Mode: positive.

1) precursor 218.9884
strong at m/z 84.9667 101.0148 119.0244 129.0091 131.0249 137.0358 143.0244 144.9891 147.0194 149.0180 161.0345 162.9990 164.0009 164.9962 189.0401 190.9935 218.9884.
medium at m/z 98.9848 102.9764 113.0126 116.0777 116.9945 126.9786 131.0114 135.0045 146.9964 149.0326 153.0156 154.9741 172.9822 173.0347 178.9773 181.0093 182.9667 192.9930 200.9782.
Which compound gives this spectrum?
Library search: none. No confident formula. Precursor loses CO to 190.9935, 2 H2O to 182.9667, CH2O2 to 172.9822, C2H2O3 to 144.9891. Eluted at 0.3 min.

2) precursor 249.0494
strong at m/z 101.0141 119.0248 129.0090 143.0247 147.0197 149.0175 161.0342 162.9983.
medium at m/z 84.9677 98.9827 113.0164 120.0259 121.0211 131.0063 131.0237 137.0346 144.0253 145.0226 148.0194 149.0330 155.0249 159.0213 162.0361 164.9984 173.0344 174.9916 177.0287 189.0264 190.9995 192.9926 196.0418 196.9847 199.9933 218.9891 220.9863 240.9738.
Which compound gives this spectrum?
Reads as calcium adduct ion (CaC11H14N2Cl+). Eluted at 0.4 min.

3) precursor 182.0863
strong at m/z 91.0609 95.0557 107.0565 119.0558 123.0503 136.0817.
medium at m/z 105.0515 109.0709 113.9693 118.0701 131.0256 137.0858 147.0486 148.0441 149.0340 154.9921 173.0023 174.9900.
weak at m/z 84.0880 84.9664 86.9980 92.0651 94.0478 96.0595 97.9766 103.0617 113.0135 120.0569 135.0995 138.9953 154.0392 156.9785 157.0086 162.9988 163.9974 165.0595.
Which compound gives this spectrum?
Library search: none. No confident formula. Precursor loses H2O + NH3 to 147.0486, CH2O2 to 136.0817. Eluted at 0.4 min.

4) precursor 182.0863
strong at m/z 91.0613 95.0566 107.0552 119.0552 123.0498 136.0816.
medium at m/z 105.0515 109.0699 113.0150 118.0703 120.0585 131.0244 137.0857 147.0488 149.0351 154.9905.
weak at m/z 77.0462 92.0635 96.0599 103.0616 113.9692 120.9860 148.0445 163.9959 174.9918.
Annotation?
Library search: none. No confident formula. Precursor loses CH2O2 to 136.0816, C2H5NO2 to 107.0552. Eluted at 0.4 min.

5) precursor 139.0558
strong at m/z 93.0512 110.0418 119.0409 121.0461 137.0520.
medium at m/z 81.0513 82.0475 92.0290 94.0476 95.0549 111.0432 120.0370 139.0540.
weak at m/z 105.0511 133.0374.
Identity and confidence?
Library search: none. No confident formula. Precursor loses H2O to 121.0461, CH2O2 to 93.0512. Eluted at 0.4 min.

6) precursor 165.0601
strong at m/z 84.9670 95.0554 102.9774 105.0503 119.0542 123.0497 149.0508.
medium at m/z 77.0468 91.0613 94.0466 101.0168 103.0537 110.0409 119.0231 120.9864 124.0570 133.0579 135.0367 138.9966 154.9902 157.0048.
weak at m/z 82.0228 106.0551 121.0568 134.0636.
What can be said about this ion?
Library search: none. No confident formula. Precursor loses C2H2O to 123.0497, CH2O2 to 119.0542. Eluted at 0.5 min.

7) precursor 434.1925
strong at m/z 169.1028 [C13H13+] 201.0729 434.1918 [precursor].
medium at m/z 110.0771 112.0467 126.0620 127.0923 138.0615 141.1049 161.0383 183.1181 [C14H15+] 199.9955 [C6H6N3OS2+] 228.0225 232.0638 240.1678 [C7H22N5O4+ loss of C10H10S2] 246.0336 257.2013 266.1056 [C14H20NS2+ loss of C3H12N4O4] 272.1477 281.1501 288.0569 306.1291 [C15H20N3O2S+ loss of C2H12N2O2S] 323.1604 [C12H27N4O2S2+ loss of C5H5NO2] 343.9259 347.1635 374.1725 [C15H28N5O2S2+ loss of C2H4O2] 392.1817 [C15H30N5O3S2+ loss of C2H2O] 416.1840 [C17H30N5O3S2+ loss of H2O] 417.1660 [C17H29N4O4S2+ loss of NH3] 431.2658.
weak at m/z 140.0085 147.1190 [C11H15+] 218.1002 [C13H16NS+] 260.9576 282.0908 [C12H16N3O3S+ loss of C5H16N2OS] 300.0498.
Identity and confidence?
Likely formula C17H31N5O4S2 ([M+H]+, ion C17H32N5O4S2+). A better scan would help confirm this. Eluted at 0.6 min.

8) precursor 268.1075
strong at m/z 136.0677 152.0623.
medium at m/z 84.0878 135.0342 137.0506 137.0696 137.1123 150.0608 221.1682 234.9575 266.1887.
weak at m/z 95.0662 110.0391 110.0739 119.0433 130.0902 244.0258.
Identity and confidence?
Best ion formula, uncertain: C10H14N5O4+. A better scan would help confirm this. Some main peaks are unassigned, so the spectrum may be mixed. Eluted at 0.6 min.

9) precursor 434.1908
strong at m/z 169.1016 [C13H13+] 201.0735 [C13H13S+] 434.1893 [precursor].
medium at m/z 72.0892 86.1056 116.0749 127.0927 130.0929 146.0333 147.1188 [C11H15+] 151.0904 [C5H15N2OS+] 159.0618 173.0945 [C7H13N2O3+] 183.1168 [C14H15+] 228.0220 235.0603 240.1757 257.1999 [C12H25N4O2+ loss of C5H7NO2S2] 272.1458 289.1307 [C14H25O2S2+ loss of C3H7N5O2] 289.1754 306.1350 [C12H24N3O2S2+ loss of C5H8N2O2] 323.1585 374.1678 [C15H28N5O2S2+ loss of C2H4O2] 381.9735 392.1826 [C15H30N5O3S2+ loss of C2H2O] 416.1792 [C17H30N5O3S2+ loss of H2O] 417.1639 [C17H29N4O4S2+ loss of NH3] 432.2479.
weak at m/z 84.0889 202.0739 212.0966 217.0812 [C12H13N2S+] 270.0007 289.1075 [C12H21N2O2S2+ loss of C5H11N3O2] 406.1947 [C16H32N5O3S2+ loss of CO].
Best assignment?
Likely formula C17H31N5O4S2 ([M+H]+, ion C17H32N5O4S2+). A better scan would help confirm this. Eluted at 0.6 min.

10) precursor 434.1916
strong at m/z 169.1025 [C13H13+] 201.0742 [C13H13S+] 434.1921 [precursor].
medium at m/z 127.0922 159.0669 183.1186 [C14H15+] 235.0600 240.1728 [C12H22N3O2+ loss of C5H10N2O2S2] 257.2003 272.1436 289.1729 [C12H25N4O2S+ loss of C5H7NO2S] 306.1326 [C12H24N3O2S2+ loss of C5H8N2O2] 323.1589 [C12H27N4O2S2+ loss of C5H5NO2] 374.1714 [C15H28N5O2S2+ loss of C2H4O2] 392.1777 [C15H30N5O3S2+ loss of C2H2O] 416.1794 [C17H30N5O3S2+ loss of H2O].
weak at m/z 70.0738 72.0881 108.0008 140.0088 [C4H2N3O3+] 158.0155 170.1053 173.0792 189.0918 [C12H13O2+] 200.0890 202.0782 203.0847 246.1314 [C15H20NS+ loss of C2H12N4O4S] 266.1006 [C9H20N3O2S2+ loss of C8H12N2O2] 267.1834 [C13H23N4O2+ loss of C4H9NO2S2] 304.1183 [C12H22N3O2S2+ loss of C5H10N2O2] 324.1573 347.1610 [C14H27N4O2S2+ loss of C3H5NO2] 393.1782 417.1637 [C17H29N4O4S2+ loss of NH3] 432.2783.
Best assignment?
Likely formula C17H31N5O4S2 ([M+H]+, ion C17H32N5O4S2+). A better scan would help confirm this. Eluted at 0.7 min.

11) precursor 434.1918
strong at m/z 169.1025 [C13H13+] 201.0738 [C13H13S+] 434.1915 [precursor].
medium at m/z 112.1163 127.0930 159.0638 183.1177 [C14H15+] 240.1726 [C12H22N3O2+ loss of C5H10N2O2S2] 246.0323 257.2017 272.1476 289.1725 [C12H25N4O2S+ loss of C5H7NO2S] 306.1339 [C12H24N3O2S2+ loss of C5H8N2O2] 323.1593 [C12H27N4O2S2+ loss of C5H5NO2] 392.1820 [C15H30N5O3S2+ loss of C2H2O] 416.1824 [C17H30N5O3S2+ loss of H2O].
weak at m/z 72.0884 110.1035 112.0427 129.1099 151.0920 [C5H15N2OS+] 168.1195 170.1065 198.1664 202.0799 203.0937 215.0889 [C14H15S+] 218.1013 [C13H16NS+] 235.0583 304.1165 [C12H22N3O2S2+ loss of C5H10N2O2] 308.2117 347.1614 [C14H27N4O2S2+ loss of C3H5NO2] 374.1714 [C15H28N5O2S2+ loss of C2H4O2] 375.1594 393.1852 417.1766.
What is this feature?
Likely formula C17H31N5O4S2 ([M+H]+, ion C17H32N5O4S2+). Eluted at 0.7 min.

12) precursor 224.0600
strong at m/z 162.0605 [C6H12NO2S+ loss of CH2O3].
medium at m/z 84.0886 107.0560 116.0570 130.0706 130.0916 132.0882 134.0645 [C5H12NOS+ loss of C2H2O4] 144.0523 148.0446 [C5H10NO2S+ loss of C2H4O3] 156.9823 163.0635 164.0389 [C5H10NO3S+ loss of C2H4O2] 174.9921 184.9746.
weak at m/z 86.1035 106.0707 123.0521 131.0752 136.9379 138.0595 143.0778 152.9592 161.0547 178.0844 188.9805 194.9955.
What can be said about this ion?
Best ion formula, uncertain: C7H14NO5S+. This ion alone may not settle the call. Eluted at 0.8 min.

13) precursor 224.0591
strong at m/z 132.0863 134.0654 [C5H12NOS+ loss of C2H2O4] 144.0494 [C6H10NOS+ loss of CH4O4] 162.0606 [C6H12NO2S+ loss of CH2O3] 174.9908 184.9743.
medium at m/z 84.0872 86.1028 106.0706 [C4H12NS+ loss of C3H2O5] 107.0556 113.9690 116.0559 130.0721 137.0234 [C7H5O3+ loss of H9NO2S] 138.9707 [C2H3O5S+ loss of C5H11N] 140.0456 143.0780 147.1183 149.0498 156.9830 158.9981 164.0365 176.9854 194.9940.
weak at m/z 84.9672 118.9254 120.0837 120.9569 146.0685 163.0646.
What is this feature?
Best ion formula, uncertain: C7H14NO5S+. This ion alone may not settle the call. Eluted at 0.8 min.

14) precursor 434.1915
strong at m/z 169.1025 [C13H13+] 201.0742 [C13H13S+] 434.1922 [precursor].
medium at m/z 127.0925 159.0639 183.1182 [C14H15+] 235.0616 240.1747 257.2014 272.1470 289.1736 [C12H25N4O2S+ loss of C5H7NO2S] 306.1333 [C12H24N3O2S2+ loss of C5H8N2O2] 323.1597 [C12H27N4O2S2+ loss of C5H5NO2] 347.1600 [C14H27N4O2S2+ loss of C3H5NO2] 374.1686 [C15H28N5O2S2+ loss of C2H4O2] 392.1808 [C15H30N5O3S2+ loss of C2H2O] 416.1827 [C17H30N5O3S2+ loss of H2O].
weak at m/z 72.0891 112.0463 112.1198 129.1450 146.0327 150.0100 151.0924 170.1054 198.1623 [C10H20N3O+] 202.0790 215.0892 [C14H15S+] 252.0865 266.1025 267.1846 304.1175 [C12H22N3O2S2+ loss of C5H10N2O2] 324.1649 375.1612 393.1836 417.1657 [C17H29N4O4S2+ loss of NH3].
What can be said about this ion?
Likely formula C17H31N5O4S2 ([M+H]+, ion C17H32N5O4S2+). A better scan would help confirm this. Eluted at 0.9 min.

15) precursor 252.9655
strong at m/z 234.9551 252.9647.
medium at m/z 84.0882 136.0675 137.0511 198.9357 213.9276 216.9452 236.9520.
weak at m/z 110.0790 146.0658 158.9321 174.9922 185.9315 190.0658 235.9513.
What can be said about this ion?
Reads as inorganic or metal-containing ion. Eluted at 0.9 min.

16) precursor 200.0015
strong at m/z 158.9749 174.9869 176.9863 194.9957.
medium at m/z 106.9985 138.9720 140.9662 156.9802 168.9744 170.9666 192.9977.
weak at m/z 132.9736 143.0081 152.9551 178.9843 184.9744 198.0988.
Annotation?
Reads as inorganic or metal-containing ion. Eluted at 0.9 min.

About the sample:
Organism: Mus musculus
Instrument: impact
Material: feces
Infection phase: post
Time: day 3 post-infection
Extract: 50% methanol
Treatment: Trypanosoma cruzi infection (CL+Luc)
Method: LC-MS C18 positive ESI, maXis Impact
Latitude and longitude as deposited: 32.84 N, 117.26 W
Health: Chagas disease (infected)
